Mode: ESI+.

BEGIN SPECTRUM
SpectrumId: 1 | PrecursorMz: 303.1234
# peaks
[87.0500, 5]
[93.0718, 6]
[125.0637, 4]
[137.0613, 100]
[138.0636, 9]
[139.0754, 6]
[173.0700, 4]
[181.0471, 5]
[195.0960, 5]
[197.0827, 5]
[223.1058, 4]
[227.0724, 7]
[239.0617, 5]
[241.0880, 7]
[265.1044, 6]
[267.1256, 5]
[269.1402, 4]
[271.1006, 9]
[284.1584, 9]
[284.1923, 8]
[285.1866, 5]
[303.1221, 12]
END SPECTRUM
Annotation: Ion formula C17H19O5+; adduct and structure open. A better scan would help confirm this. Much of the strong signal is not assigned to this ion. It comes off at 2.1 min.

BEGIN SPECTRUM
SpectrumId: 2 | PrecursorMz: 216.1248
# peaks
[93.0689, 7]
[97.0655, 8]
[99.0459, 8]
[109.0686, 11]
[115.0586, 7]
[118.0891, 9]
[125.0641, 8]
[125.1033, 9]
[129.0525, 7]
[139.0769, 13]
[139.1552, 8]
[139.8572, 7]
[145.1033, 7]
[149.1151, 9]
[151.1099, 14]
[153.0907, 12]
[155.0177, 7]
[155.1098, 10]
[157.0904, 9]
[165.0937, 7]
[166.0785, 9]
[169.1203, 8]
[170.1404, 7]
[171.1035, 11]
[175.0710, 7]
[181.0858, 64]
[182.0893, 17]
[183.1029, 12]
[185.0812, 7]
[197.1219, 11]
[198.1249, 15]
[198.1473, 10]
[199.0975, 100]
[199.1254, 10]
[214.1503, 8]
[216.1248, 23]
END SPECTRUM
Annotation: Tentative composition C10H18NO4+. A better scan would help confirm this. It comes off at 2.1 min.

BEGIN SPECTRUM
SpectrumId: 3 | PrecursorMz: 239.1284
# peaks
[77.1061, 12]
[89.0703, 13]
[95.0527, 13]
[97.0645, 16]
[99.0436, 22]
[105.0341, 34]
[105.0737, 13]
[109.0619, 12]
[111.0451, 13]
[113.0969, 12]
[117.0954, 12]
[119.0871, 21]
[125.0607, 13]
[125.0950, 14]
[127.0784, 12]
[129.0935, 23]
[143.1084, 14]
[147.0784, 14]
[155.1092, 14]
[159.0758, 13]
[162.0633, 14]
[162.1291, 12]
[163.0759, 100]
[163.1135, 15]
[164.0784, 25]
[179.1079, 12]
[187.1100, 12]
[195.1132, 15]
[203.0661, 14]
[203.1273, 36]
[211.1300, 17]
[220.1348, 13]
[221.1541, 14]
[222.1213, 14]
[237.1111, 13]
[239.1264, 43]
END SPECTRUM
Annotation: Ion formula C13H19O4+; adduct and structure open. A better scan would help confirm this. It comes off at 2.2 min.

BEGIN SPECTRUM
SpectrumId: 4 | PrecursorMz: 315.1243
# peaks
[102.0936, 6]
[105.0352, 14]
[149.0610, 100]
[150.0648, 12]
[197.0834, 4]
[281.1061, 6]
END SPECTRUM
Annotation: Tentative composition C18H19O5+. A better scan would help confirm this. It comes off at 2.2 min.

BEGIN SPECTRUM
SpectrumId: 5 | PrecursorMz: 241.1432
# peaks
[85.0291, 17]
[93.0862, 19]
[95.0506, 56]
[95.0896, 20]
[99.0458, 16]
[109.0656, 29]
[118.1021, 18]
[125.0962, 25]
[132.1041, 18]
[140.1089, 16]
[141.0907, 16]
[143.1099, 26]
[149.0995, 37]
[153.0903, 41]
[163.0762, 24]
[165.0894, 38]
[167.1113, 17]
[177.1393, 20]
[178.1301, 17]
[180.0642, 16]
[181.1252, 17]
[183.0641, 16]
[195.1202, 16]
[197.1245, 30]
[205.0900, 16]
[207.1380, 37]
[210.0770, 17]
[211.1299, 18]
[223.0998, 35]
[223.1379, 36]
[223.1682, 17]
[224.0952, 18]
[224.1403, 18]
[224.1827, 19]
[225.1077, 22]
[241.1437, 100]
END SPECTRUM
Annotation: Tentative composition C13H21O4+. This spectrum alone may not be enough to confirm it. Much of the strong signal is not assigned to this ion. It comes off at 2.1 min.

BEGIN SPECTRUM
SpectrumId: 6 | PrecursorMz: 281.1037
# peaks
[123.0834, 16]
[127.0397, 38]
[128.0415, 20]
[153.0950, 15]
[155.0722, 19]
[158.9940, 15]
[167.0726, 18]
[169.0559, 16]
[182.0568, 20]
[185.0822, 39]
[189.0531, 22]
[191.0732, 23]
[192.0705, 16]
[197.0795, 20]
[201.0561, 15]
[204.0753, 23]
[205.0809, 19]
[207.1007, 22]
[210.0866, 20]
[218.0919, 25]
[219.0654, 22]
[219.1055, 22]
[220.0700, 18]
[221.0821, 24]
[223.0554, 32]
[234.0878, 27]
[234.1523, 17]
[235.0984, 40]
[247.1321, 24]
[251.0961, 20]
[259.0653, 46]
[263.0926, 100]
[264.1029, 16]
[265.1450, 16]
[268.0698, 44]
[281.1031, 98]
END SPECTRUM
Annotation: Losses from the precursor: H2O to 263.0926, C2H4O2 to 221.0821. It comes off at 2.2 min.

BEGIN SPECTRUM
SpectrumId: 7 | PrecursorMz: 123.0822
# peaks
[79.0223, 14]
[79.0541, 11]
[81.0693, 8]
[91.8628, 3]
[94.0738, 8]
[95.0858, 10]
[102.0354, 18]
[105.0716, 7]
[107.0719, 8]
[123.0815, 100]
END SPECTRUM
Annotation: Losses from the precursor: H2O to 105.0716, CO to 95.0858. By mass alone: 95.0858 C7H11+, 79.0541 C6H7+. It comes off at 2.2 min.

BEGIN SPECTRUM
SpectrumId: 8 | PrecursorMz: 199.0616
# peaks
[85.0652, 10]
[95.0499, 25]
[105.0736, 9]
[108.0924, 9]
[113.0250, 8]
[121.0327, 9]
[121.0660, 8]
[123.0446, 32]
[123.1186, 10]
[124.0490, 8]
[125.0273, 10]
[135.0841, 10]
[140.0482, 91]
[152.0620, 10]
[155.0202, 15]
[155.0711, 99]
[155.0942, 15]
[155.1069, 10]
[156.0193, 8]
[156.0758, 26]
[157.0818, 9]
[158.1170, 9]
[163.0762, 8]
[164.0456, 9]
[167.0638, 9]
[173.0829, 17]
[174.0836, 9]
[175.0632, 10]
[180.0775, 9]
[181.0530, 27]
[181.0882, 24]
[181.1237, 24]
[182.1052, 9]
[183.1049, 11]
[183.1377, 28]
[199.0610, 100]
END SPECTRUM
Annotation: Losses from the precursor: CO2 to 155.0711. By mass alone: 85.0652 C5H9O+. It comes off at 2.3 min.

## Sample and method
Species: Homo sapiens
Mass spectrometer: maXis
Preparation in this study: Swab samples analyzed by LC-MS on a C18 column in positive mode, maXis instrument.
Material: skin swab, chest
Method: C18 column, positive mode, maXis
Data set: Surferbiome London
MassIVE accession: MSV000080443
